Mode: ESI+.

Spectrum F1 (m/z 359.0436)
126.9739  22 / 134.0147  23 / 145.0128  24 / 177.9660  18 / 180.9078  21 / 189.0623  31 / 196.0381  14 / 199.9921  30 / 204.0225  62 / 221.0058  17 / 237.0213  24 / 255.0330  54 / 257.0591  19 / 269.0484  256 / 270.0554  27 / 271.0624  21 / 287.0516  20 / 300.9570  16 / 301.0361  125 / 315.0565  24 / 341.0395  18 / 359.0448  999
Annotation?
Candidate ion formulas, none certain: C15H11N4O5S+ 0.08. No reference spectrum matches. RT = 15 s

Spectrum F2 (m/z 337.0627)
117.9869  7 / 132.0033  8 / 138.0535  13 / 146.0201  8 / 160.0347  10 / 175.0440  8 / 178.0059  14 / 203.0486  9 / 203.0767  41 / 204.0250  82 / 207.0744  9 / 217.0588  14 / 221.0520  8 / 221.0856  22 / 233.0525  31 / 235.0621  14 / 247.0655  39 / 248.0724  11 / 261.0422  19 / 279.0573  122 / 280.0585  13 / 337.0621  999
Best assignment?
Candidate ion formulas, none certain: C18H13N2O3S+ 0.08. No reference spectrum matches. RT = 18 s

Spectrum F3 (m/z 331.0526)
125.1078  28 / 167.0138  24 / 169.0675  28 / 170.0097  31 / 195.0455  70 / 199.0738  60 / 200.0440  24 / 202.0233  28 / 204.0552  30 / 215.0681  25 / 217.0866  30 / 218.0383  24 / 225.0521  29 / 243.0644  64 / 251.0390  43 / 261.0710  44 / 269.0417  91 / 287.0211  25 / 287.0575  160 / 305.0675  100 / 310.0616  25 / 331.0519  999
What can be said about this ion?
Ion formula probably C10H16KN2O8+. This ion alone may not settle the call. RT = 19 s

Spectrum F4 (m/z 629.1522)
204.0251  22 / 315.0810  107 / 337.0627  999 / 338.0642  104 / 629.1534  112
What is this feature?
Candidate ion formulas, none certain: C30H29O15+ 0.30. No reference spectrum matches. RT = 20 s

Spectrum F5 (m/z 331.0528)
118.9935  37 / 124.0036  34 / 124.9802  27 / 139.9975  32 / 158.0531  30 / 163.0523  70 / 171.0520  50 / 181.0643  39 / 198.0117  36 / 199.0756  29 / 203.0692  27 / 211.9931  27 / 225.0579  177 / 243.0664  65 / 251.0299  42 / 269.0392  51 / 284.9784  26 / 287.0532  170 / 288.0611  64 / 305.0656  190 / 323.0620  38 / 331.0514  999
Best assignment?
Composition C10H16KN2O8+; not identified further. This ion alone may not settle the call. RT = 20 s

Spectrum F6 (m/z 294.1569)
88.0382  25 / 114.0550  32 / 132.0651  310 [C5H10NO3+] / 133.0686  28 / 160.0608  999 [C6H10NO4+] / 161.0639  84 / 247.0937  48
Best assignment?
Likely formula C12H23NO7 ([M+H]+, ion C12H24NO7+). Class: Carboxylic acids and derivatives. (p = 0.77). RT = 26 s

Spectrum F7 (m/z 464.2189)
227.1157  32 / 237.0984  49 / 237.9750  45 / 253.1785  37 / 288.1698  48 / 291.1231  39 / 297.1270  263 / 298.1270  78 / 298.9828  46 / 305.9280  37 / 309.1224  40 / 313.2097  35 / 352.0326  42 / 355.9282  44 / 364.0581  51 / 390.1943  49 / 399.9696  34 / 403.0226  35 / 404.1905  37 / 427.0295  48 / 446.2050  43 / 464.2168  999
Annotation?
Losses from the precursor: H2O to 446.2050. Formula: undetermined. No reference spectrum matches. RT = 187 s

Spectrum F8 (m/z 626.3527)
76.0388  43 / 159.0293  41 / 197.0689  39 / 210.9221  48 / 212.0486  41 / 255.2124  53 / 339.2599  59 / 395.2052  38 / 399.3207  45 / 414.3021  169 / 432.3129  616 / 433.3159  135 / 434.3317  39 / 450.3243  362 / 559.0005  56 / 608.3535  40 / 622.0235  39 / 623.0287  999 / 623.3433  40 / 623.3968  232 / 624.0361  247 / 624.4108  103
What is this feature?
Likely formula C32H51NO11 ([M+H]+, ion C32H52NO11+). Some main peaks are unassigned, so the spectrum may be mixed. RT = 208 s

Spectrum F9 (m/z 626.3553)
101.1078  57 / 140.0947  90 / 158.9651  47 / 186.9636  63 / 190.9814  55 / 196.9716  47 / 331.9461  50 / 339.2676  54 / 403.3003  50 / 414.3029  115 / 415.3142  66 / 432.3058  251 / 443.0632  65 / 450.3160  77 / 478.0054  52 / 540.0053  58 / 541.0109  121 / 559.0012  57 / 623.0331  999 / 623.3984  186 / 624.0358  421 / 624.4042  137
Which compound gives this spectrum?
Ion formula probably C32H52NO11+. This scan alone may not settle the call. Some main peaks are unassigned, so the spectrum may be mixed. RT = 209 s

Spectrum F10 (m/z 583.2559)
89.0543  19 / 139.9864  14 / 173.1063  18 [C11H13N2+] / 198.0883  14 [C8H12N3O3+] / 237.1004  30 / 252.1189  15 [C8H18N3O6+] / 254.1359  19 / 264.9573  19 / 271.1071  16 [C15H15N2O3+] / 297.0446  15 / 297.1238  335 [C17H17N2O3+] / 298.1305  74 / 299.1363  23 / 421.1801  26 / 432.1673  16 / 498.1022  14 / 503.7041  16 / 567.2340  23 / 579.8509  47 / 580.3481  29 / 580.8448  36 / 583.2562  999 [C33H35N4O6+ (precursor)]
Which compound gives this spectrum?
Ion formula probably C33H35N4O6+. (p = 0.84). RT = 223 s

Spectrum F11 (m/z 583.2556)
86.0960  19 [C5H12N+] / 259.1132  19 [C19H15O+] / 267.1055  21 / 269.1270  27 / 272.1483  27 [C13H22NO5+] / 279.1160  23 / 284.1105  16 [C13H18NO6+] / 285.1202  37 / 297.1221  294 / 298.1272  97 / 299.1451  21 [C22H19O+] / 370.1630  25 / 373.9689  17 / 515.6226  17 / 532.4232  21 / 543.3151  19 / 566.2401  21 / 570.5132  17 / 579.8528  54 / 580.3586  23 / 580.8802  33 / 583.2563  999 [C33H35N4O6+ (precursor)]
Identity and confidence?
Ion formula probably C33H35N4O6+. (p = 0.68). RT = 224 s.
Ranked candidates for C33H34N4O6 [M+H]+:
- C=CC1=C(C)C(=O)NC1=Cc1[nH]c(Cc2[nH]c3c(c2CCC(=O)O)C(C)C2=C(C=C)C(=O)NC2=C3)c(CCC(=O)O)c1C (0.17)
- COc1cn2c(c(Cc3c4n(cc(OC)c3=O)-c3c(ccnc3CC(C)C)C4O)c1=O)C(=O)c1ccnc(CC(C)C)c1-2 (in silico) (0.09)
- not listed (0.74)

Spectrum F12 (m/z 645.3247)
134.0923  60 / 147.0992  52 / 283.1062  77 / 347.0965  67 / 356.9137  56 / 451.2735  65 [C25H39O7+] / 469.2923  999 [C27H42NaO5+] / 470.3017  259 / 490.9601  54 / 502.8071  73 / 511.3026  75 / 519.3432  83 / 531.3476  69 / 550.2124  54 / 558.0168  79 / 579.9866  58 / 600.2679  63 / 601.2196  54 / 623.3677  100 / 624.3766  71 / 643.4496  56 / 645.3224  661 [C33H50NaO11+ (precursor)]
Identity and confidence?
Ion formula probably C33H50NaO11+. (p = 0.78). RT = 237 s

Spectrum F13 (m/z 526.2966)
95.0511  105 / 131.0677  97 / 145.1257  94 / 147.1006  127 [C7H15O3+] / 179.1250  86 / 182.0079  100 / 230.1444  122 / 277.9250  94 / 281.1633  136 / 283.9301  113 / 296.9183  72 / 341.8944  80 / 347.2849  102 / 385.2728  999 [C25H37O3+] / 386.2769  152 / 414.8011  69 / 482.2402  86 / 485.8848  91 / 499.0057  72 / 506.9760  97 / 521.3416  77 / 524.2572  136
What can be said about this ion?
A weak lead: LPE 22:6, C27H44NO7P, [M+H]+. (p = 0.64). RT = 252 s

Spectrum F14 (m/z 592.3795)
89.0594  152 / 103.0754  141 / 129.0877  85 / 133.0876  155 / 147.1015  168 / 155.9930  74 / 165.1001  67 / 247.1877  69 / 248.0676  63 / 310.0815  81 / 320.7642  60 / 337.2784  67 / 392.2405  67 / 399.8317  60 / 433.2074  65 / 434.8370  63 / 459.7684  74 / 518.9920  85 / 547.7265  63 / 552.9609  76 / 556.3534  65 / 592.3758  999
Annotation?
Losses from the precursor: 2 H2O to 556.3534. Small ions: 89.0594 C4H9O2+. Commonly read as 89.0594 (polyethylene glycol unit), though other structures fit. Formula: undetermined. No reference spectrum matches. RT = 263 s

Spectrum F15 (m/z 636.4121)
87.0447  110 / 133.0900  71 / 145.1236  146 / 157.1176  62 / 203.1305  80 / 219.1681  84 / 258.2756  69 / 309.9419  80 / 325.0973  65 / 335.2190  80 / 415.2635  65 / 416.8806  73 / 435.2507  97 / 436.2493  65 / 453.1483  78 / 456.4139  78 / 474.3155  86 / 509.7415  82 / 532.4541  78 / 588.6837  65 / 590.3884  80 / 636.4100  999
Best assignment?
Ion formula probably C28H62NO14+. This spectrum alone may not be enough to confirm it. RT = 271 s

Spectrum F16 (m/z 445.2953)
121.1032  48 / 129.0917  51 [C7H13O2+] / 133.0968  38 / 147.1141  55 / 156.8056  53 / 157.1002  67 [C12H13+] / 159.1200  87 / 171.1190  41 / 175.1177  44 / 211.1404  47 / 225.1561  42 / 253.1961  255 [C19H25+] / 255.2217  60 / 271.2061  999 [C19H27O+] / 272.2113  176 / 282.9367  39 / 283.2491  76 / 331.8293  58 / 399.2814  72 / 427.2935  42 / 429.3434  49 / 445.2965  806 [C27H41O5+ (precursor)]
Best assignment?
Ion formula probably C27H41O5+. This scan alone may not settle the call. (p = 0.79). RT = 275 s

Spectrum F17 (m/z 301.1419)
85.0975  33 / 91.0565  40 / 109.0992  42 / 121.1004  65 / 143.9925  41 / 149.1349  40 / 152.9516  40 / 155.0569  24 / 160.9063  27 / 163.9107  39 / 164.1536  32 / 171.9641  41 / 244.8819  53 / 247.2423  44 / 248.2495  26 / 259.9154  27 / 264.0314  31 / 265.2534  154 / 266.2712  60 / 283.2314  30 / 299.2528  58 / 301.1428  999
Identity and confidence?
Ion formula probably C16H22NaO4+. This scan alone may not settle the call. RT = 283 s

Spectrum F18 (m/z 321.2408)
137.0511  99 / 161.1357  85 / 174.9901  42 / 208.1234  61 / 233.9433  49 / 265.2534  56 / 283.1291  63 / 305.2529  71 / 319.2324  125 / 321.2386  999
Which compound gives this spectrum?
Ion formula probably C20H33O3+. This scan alone may not settle the call. RT = 287 s

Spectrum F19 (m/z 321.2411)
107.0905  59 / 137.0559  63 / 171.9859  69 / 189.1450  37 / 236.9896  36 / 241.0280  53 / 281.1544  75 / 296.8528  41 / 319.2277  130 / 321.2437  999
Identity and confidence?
Composition C20H33O3+; not identified further. This scan alone may not settle the call. RT = 289 s

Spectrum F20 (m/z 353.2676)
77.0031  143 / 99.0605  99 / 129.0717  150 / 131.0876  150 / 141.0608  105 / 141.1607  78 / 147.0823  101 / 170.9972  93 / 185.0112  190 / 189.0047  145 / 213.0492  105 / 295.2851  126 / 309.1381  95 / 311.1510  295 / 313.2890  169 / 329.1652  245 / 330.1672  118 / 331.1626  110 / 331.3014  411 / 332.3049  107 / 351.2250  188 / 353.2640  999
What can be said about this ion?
Composition C19H38NaO4+; not identified further. This ion alone may not settle the call. Some main peaks are unassigned, so the spectrum may be mixed. RT = 311 s

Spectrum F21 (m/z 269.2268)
81.0677  135 / 95.0865  317 [C7H11+] / 98.9614  122 / 107.0870  115 [C8H11+] / 109.0993  178 [C8H13+] / 111.1082  125 / 119.0838  162 [C9H11+] / 120.0880  191 / 137.1343  109 [C10H17+] / 143.0907  132 / 156.0933  105 / 157.1008  293 [C12H13+] / 161.1310  119 [C12H17+] / 175.1538  171 / 177.1636  191 [C13H21+ (loss of C7H8)] / 187.1504  313 [C14H19+ (loss of C6H10)] / 190.1530  105 / 198.1398  109 / 201.1655  320 [C15H21+ (loss of C5H8)] / 213.1611  228 / 214.1738  168 / 269.2289  999 [C20H29+ (precursor)]
What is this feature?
Composition C20H29+; not identified further. This scan alone may not settle the call. (p = 0.95). RT = 313 s

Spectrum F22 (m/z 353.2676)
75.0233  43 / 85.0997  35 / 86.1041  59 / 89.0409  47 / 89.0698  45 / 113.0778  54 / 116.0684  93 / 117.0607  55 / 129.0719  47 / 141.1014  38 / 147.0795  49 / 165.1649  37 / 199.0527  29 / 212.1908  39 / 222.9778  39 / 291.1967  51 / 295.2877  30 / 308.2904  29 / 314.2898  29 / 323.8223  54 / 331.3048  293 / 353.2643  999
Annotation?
Composition C19H38NaO4+; not identified further. This ion alone may not settle the call. RT = 316 s

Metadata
Organism: Homo sapiens
MS platform: maXis
Study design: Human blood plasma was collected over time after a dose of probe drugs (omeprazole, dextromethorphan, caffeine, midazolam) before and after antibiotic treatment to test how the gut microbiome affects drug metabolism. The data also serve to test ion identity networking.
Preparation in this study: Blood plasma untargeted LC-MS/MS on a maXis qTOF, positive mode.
Sample: method: LC-MS/MS positive mode maXis; clinical group: before antibiotics; material: blood plasma; time: 000 min after dosing; treatment: probe drugs (omeprazole, dextromethorphan, caffeine, midazolam)
Study: INN - Drug Metabolism Blood
Keywords: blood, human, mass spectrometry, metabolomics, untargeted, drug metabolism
